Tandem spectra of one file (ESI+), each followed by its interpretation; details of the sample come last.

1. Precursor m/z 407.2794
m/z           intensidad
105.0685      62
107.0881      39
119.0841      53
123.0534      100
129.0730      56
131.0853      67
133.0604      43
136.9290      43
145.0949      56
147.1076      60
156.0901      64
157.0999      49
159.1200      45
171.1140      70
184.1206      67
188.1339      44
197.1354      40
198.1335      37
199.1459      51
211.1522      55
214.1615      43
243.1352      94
Ion formula probably C24H39O5+. Much of the strong signal is not assigned to this ion. tR 31.6 min.

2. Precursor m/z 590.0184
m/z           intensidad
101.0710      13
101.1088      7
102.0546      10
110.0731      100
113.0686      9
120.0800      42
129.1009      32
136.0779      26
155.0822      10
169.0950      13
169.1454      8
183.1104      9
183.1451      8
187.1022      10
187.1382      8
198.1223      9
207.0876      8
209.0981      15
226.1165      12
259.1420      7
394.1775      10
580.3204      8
By mass alone: 169.1454 C8H17N4+, 102.0546 C4H8NO2+, 101.0710 C4H9N2O+. No confident formula. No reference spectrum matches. tR 31.4 min.

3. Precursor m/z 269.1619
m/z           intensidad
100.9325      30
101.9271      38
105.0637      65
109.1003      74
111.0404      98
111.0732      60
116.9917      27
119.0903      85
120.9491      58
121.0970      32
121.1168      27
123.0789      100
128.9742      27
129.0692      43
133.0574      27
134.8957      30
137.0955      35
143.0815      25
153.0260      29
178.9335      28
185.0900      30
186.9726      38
By mass alone: 143.0815 C6H11N2O2+, 121.0970 C4H13N2O2+. No confident formula. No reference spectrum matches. tR 31.4 min.

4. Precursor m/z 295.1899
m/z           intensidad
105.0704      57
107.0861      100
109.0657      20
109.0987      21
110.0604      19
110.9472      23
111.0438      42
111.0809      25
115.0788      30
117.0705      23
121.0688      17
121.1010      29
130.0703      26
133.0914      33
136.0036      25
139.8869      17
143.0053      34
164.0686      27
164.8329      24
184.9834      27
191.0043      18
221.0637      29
By mass alone: 121.1010 C9H13+, 117.0705 C9H9+, 111.0809 C7H11O+, 111.0438 C6H7O2+, 107.0861 C8H11+, 105.0704 C8H9+. No confident formula. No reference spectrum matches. tR 31.5 min.

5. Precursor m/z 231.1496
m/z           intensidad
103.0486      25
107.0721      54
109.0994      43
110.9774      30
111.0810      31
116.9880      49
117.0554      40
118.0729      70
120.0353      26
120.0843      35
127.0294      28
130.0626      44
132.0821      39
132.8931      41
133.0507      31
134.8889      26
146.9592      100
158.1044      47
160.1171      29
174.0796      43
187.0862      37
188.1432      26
Losses from the precursor: HNCO to 188.1432. By mass alone: 111.0810 C7H11O+. No confident formula. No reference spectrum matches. tR 31.4 min.

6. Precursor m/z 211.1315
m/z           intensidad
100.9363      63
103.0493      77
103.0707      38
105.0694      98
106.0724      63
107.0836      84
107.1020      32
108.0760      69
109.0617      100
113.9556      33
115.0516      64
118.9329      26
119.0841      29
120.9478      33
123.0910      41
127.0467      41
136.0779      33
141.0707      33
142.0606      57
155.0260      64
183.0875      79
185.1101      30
No confident formula. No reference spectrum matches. tR 31.6 min.

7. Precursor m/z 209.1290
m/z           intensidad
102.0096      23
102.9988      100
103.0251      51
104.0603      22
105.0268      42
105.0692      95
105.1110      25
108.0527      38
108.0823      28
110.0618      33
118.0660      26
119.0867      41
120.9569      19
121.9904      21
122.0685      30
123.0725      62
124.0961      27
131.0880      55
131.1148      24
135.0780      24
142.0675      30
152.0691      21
The ion at 105.0692 would be the monomer if this is a proton-bound dimer. Losses from the precursor: C3H9NO2 to 118.0660. No confident formula. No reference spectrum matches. tR 31.5 min.

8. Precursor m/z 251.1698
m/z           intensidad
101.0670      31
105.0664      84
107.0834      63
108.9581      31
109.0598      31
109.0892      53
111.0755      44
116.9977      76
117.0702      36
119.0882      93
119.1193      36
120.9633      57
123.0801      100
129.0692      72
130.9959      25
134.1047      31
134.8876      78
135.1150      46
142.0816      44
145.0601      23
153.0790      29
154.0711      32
No confident formula. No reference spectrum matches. tR 31.6 min.

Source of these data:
Listed for the study as a whole: rat, mouse
Instrument: 6530 QTOF/MS
Preparation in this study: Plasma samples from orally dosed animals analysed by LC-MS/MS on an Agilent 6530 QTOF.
Material: plasma
Time: 2 h
Study: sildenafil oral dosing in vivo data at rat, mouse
Tags: sildenafil, in vivo, oral dosing, rat, mouse
Accession: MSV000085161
